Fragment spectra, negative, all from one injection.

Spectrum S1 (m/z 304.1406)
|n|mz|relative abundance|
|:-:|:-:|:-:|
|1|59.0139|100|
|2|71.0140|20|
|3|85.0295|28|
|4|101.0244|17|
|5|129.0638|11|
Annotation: Ion C13H22NO7-, likely [M-H]- of C13H23NO7; structure open. CE 27.5.
Peak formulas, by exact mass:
101.0244 = C4H5O3-
85.0295 = C4H5O2-
71.0140 = C3H3O2-
59.0139 = C2H3O2-

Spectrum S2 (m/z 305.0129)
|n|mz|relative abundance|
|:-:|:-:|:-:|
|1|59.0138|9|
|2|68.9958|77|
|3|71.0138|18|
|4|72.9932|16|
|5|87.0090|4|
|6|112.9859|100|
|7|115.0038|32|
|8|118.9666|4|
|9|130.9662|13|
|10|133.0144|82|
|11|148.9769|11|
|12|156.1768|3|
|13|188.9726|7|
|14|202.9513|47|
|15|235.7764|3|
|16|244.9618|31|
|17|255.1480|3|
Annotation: Small ions: 115.0038 C4H3O4-, 72.9932 C2HO3-, 71.0138 C3H3O2-, 59.0138 C2H3O2-. CE 27.5.

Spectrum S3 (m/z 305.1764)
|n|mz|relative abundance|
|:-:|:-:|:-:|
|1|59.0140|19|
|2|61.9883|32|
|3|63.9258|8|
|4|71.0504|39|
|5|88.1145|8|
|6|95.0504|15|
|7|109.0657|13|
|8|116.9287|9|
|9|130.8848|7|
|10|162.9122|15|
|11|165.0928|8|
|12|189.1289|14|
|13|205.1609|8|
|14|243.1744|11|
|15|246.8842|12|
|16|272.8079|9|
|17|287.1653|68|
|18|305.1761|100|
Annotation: Mass differences fit H2O to 287.1653. Small ions: 165.0928 C10H13O2-, 109.0657 C7H9O-, 95.0504 C6H7O-, 71.0504 C4H7O-, 59.0140 C2H3O2-. CE 27.5.

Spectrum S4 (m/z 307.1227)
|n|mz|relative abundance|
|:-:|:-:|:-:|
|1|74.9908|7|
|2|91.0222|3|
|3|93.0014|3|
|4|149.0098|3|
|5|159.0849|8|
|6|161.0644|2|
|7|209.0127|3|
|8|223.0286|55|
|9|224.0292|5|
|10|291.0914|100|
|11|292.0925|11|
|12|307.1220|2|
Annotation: Tentative formulas, best first: C13H23O6S- (80% of fragment height). The first would be C13H24O6S as [M-H]-. If C13H23O6S-: fragments: 291.0914 C12H19O6S-, 223.0286 C7H11O6S-, 159.0849 C8H15OS-, 74.9908 C2H3OS-. CE 27.5.

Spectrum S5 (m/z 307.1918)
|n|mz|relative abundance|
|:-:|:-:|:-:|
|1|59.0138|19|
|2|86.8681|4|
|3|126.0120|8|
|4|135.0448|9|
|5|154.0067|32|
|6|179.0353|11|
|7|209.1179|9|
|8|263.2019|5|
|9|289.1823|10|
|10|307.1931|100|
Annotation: Ion formula C18H27O4-; adduct and structure open. CE 27.5.
Peak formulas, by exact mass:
307.1931 = C18H27O4- precursor
289.1823 = C18H25O3- loss of H2O
263.2019 = C17H27O2- loss of CO2
209.1179 = C12H17O3- loss of C6H10O
179.0353 = C9H7O4- loss of C9H20
135.0448 = C8H7O2- loss of C10H20O2
59.0138 = C2H3O2-

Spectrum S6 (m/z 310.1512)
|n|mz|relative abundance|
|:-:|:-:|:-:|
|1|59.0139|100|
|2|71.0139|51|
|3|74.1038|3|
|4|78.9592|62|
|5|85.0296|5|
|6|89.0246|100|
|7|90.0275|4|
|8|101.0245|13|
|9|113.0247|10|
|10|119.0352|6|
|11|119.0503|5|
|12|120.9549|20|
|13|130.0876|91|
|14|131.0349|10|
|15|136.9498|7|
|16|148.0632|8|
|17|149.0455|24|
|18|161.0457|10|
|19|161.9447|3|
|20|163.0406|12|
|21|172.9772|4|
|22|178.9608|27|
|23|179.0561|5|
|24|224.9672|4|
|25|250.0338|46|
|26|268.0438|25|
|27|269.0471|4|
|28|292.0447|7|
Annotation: Ion formula probably C12H24NO8-. CE 27.5.
Peak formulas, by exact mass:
179.0561 = C6H11O6- loss of C6H13NO2
163.0406 = C9H7O3- loss of C3H17NO5
161.0457 = C6H9O5- loss of C6H15NO3
149.0455 = C5H9O5- loss of C7H15NO3
131.0349 = C5H7O4- loss of C7H17NO4
130.0876 = C6H12NO2- loss of C6H12O6
119.0503 = C8H7O- loss of C4H17NO7
119.0352 = C4H7O4- loss of C8H17NO4
113.0247 = C5H5O3- loss of C7H19NO5
101.0245 = C4H5O3-
89.0246 = C3H5O3-
85.0296 = C4H5O2-
71.0139 = C3H3O2-
59.0139 = C2H3O2-

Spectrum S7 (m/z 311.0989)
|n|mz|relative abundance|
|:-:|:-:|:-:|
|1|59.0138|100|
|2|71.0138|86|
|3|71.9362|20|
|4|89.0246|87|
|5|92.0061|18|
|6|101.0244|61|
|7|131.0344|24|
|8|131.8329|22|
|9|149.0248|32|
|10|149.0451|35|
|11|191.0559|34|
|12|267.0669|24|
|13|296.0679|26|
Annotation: Tentative formulas, best first: C11H19O10- (51% of fragment height). If C11H19O10-: peaks explained: 191.0559 C7H11O6-, 149.0451 C5H9O5-, 149.0248 C8H5O3-, 131.0344 C5H7O4-, 101.0244 C4H5O3-, 89.0246 C3H5O3-, 71.0138 C3H3O2-, 59.0138 C2H3O2-. Mass differences fit C6H10O5 to 149.0451. CE 27.5.

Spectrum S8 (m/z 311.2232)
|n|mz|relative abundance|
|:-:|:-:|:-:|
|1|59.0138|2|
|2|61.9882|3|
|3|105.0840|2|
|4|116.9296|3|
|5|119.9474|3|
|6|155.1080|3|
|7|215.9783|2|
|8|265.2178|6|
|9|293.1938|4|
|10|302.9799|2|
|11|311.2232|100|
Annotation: Ion formula C18H31O4-; adduct and structure open. CE 27.5.

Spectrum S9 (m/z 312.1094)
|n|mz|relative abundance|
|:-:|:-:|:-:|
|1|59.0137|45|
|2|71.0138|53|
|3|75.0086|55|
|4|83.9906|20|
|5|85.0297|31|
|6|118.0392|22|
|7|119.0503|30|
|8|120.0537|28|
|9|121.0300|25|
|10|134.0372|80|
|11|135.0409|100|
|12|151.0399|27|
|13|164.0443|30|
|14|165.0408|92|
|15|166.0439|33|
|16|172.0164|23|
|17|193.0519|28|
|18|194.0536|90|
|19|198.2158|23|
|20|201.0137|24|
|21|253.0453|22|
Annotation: Small ions: 151.0399 C8H7O3-, 85.0297 C4H5O2-, 75.0086 C2H3O3-, 71.0138 C3H3O2-, 59.0137 C2H3O2-. CE 27.5.

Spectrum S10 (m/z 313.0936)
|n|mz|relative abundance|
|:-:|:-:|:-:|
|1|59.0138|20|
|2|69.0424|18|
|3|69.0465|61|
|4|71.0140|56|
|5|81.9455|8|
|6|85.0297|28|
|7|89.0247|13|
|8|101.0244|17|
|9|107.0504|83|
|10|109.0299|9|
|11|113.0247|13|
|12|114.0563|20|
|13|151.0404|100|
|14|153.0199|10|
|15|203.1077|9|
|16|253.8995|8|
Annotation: [M-H]- of C14H18O8; a weak lead is O=C(O)Cc1ccc(OC2OC(CO)C(O)C(O)C2O)cc1 or something close to it. Likely class: Organooxygen compounds. CE 27.5.
Chance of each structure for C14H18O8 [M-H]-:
O=C(O)Cc1ccc(OC2OC(CO)C(O)C(O)C2O)cc1: 0.25
other: 0.75
Peak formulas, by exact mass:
153.0199 = C7H5O4- loss of C7H12O4
151.0404 = C8H7O3- loss of C6H10O5
113.0247 = C5H5O3-
109.0299 = C6H5O2-
107.0504 = C7H7O-
101.0244 = C4H5O3-
89.0247 = C3H5O3-
85.0297 = C4H5O2-
71.0140 = C3H3O2-
59.0138 = C2H3O2-

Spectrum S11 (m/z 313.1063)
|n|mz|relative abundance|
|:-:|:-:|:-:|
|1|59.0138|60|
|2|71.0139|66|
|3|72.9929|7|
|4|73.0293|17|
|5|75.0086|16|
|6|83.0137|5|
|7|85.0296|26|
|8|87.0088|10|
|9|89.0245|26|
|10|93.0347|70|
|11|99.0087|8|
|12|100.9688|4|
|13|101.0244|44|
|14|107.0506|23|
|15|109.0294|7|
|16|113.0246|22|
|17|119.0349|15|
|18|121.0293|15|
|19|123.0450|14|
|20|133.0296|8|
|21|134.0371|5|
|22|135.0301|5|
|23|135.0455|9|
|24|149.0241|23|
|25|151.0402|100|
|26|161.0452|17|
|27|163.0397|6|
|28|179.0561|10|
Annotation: Tentative formulas, best first: C11H22O8P- (91% of fragment height). If C11H22O8P-: peaks explained: 163.0397 C9H7O3-, 161.0452 C6H9O5-, 151.0402 C8H7O3-, 149.0241 C8H5O3-, 135.0455 C8H7O2-, 135.0301 C4H7O5-, 133.0296 C8H5O2-, 123.0450 C7H7O2-, 121.0293 C7H5O2-, 119.0349 C4H7O4-, 113.0246 C5H5O3-, 109.0294 C6H5O2-, 107.0506 C7H7O-, 101.0244 C4H5O3-, 99.0087 C4H3O3-, 93.0347 C6H5O-, 89.0245 C3H5O3-, 87.0088 C3H3O3-, 85.0296 C4H5O2-, 83.0137 C4H3O2-, 75.0086 C2H3O3-, 73.0293 C3H5O2-, 72.9929 C2HO3-, 71.0139 C3H3O2-, 59.0138 C2H3O2-. CE 27.5.

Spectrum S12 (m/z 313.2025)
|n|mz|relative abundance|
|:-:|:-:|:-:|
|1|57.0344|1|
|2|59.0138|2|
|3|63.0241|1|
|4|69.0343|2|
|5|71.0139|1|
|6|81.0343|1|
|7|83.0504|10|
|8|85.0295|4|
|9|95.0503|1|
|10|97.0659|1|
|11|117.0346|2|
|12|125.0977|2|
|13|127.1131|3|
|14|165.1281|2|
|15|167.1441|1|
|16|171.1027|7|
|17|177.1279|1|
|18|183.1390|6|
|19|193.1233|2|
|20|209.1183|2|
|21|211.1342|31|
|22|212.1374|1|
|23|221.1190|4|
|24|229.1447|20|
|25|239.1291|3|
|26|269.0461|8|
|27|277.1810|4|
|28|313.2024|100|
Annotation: A weak lead: FA 17:2;O3, C17H30O5, [M-H]-. CE 27.5.
Peak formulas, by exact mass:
313.2024 = C17H29O5- precursor
277.1810 = C17H25O3- loss of 2 H2O
239.1291 = C13H19O4- loss of C4H10O
229.1447 = C12H21O4- loss of C5H8O
211.1342 = C12H19O3- loss of C5H10O2
209.1183 = C12H17O3- loss of C5H12O2
193.1233 = C12H17O2- loss of C5H12O3
183.1390 = C11H19O2- loss of C6H10O3
171.1027 = C9H15O3- loss of C8H14O2
167.1441 = C11H19O- loss of C6H10O4
165.1281 = C11H17O- loss of C6H12O4
127.1131 = C8H15O- loss of C9H14O4
125.0977 = C8H13O- loss of C9H16O4
117.0346 = C8H5O- loss of C9H24O4
95.0503 = C6H7O-
85.0295 = C4H5O2-
83.0504 = C5H7O-
69.0343 = C4H5O-
59.0138 = C2H3O2-

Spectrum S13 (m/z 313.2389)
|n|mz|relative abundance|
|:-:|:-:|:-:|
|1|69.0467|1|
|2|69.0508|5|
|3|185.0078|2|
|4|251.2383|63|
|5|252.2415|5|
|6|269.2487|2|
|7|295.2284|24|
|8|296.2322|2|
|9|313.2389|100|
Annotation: A weak lead: FA 18:1;O2, C18H34O4, [M-H]-. CE 27.5.
Peak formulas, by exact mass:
313.2389 = C18H33O4- precursor
295.2284 = C18H31O3- loss of H2O
251.2383 = C17H31O- loss of CH2O3

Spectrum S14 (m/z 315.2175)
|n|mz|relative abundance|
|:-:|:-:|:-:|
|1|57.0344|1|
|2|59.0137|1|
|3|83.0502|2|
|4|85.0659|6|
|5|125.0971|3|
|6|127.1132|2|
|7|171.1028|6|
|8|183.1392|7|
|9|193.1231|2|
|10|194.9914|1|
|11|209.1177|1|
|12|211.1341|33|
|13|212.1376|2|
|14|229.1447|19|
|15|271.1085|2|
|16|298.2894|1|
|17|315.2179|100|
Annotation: A weak lead: FA 17:1;O3, C17H32O5, [M-H]-. CE 27.5.
Peak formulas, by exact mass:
315.2179 = C17H31O5- precursor
229.1447 = C12H21O4- loss of C5H10O
211.1341 = C12H19O3- loss of C5H12O2
183.1392 = C11H19O2- loss of C6H12O3
171.1028 = C9H15O3- loss of C8H16O2
127.1132 = C8H15O- loss of C9H16O4
125.0971 = C8H13O- loss of C9H18O4
85.0659 = C5H9O-
83.0502 = C5H7O-

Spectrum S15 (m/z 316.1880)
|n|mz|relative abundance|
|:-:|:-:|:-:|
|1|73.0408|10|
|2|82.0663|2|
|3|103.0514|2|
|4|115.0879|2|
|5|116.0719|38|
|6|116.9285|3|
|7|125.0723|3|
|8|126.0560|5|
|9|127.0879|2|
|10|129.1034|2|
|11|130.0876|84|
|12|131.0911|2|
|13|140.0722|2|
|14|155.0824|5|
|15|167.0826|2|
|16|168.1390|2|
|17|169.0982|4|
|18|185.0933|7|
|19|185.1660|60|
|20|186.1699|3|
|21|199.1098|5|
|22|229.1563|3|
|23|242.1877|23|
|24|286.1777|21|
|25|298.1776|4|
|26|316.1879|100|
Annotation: [M-H]- of C14H27N3O5; a weak lead is Ser-Val-Leu, CC(C)CC(NC(=O)C(NC(=O)C(N)CO)C(C)C)C(=O)O or something close to it. CE 27.5.
Peak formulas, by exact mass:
316.1879 = C14H26N3O5- precursor
298.1776 = C14H24N3O4- loss of H2O
286.1777 = C13H24N3O4- loss of CH2O
242.1877 = C12H24N3O2- loss of C2H2O3
199.1098 = C9H15N2O3- loss of C5H11NO2
185.1660 = C10H21N2O- loss of C4H5NO4
185.0933 = C8H13N2O3- loss of C6H13NO2
169.0982 = C8H13N2O2- loss of C6H13NO3
155.0824 = C7H11N2O2- loss of C7H15NO3
130.0876 = C6H12NO2- loss of C8H14N2O3
126.0560 = C6H8NO2- loss of C8H18N2O3
116.0719 = C5H10NO2-
73.0408 = C2H5N2O-

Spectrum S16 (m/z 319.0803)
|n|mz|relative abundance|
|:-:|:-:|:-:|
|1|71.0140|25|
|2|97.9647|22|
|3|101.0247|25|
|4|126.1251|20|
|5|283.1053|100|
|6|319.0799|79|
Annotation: Mass differences fit HCl to 283.1053. Small ions: 101.0247 C4H5O3-, 71.0140 C3H3O2-. CE 27.5.

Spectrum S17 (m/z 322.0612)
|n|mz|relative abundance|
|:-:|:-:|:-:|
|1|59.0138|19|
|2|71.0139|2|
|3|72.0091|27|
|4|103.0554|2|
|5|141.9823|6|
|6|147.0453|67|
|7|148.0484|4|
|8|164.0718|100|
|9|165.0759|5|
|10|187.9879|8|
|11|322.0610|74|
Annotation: Tentative formulas, best first: C11H16NO8S- (88% of fragment height). Small ions: 72.0091 C2H2NO2-, 59.0138 C2H3O2-. CE 27.5.

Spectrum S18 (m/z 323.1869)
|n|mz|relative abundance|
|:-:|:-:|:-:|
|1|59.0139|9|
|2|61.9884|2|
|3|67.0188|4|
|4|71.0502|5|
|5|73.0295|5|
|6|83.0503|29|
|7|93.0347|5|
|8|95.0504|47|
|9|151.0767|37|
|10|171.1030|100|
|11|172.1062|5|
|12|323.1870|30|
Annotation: Ion formula probably C18H27O5-. CE 27.5.
Peak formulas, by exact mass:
323.1870 = C18H27O5- precursor
171.1030 = C9H15O3- loss of C9H12O2
151.0767 = C9H11O2- loss of C9H16O3
95.0504 = C6H7O-
93.0347 = C6H5O-
83.0503 = C5H7O-
73.0295 = C3H5O2-
71.0502 = C4H7O-
59.0139 = C2H3O2-

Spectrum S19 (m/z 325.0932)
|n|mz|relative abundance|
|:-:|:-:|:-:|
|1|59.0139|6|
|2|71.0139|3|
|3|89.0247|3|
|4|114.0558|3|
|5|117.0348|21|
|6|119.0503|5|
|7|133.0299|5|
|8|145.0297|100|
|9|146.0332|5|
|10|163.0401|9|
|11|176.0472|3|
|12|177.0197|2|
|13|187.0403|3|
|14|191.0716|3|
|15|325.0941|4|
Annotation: [M-H]- of C15H18O8; a weak lead is O=C(C=Cc1ccc(O)cc1)OC1C(O)OC(CO)C(O)C1O or something close to it. Likely class: Cinnamic acids and derivatives. CE 27.5.
Chance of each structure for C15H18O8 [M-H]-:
O=C(C=Cc1ccc(O)cc1)OC1C(O)OC(CO)C(O)C1O: 0.22
O=C(C=Cc1ccc(O)cc1)OC1C(CO)OC(O)C(O)C1O: 0.03
other: 0.75
Peak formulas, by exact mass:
325.0941 = C15H17O8- precursor
163.0401 = C9H7O3- loss of C6H10O5
145.0297 = C9H5O2- loss of C6H12O6
133.0299 = C8H5O2- loss of C7H12O6
119.0503 = C8H7O-
117.0348 = C8H5O-
59.0139 = C2H3O2-

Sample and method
Species named by the depositors: Platycodon grandiflorus
Instrument: Q Exactive
Dataset: Reference metabolome of Platycodon grandiflorus, several tissues, redundant spectra removed
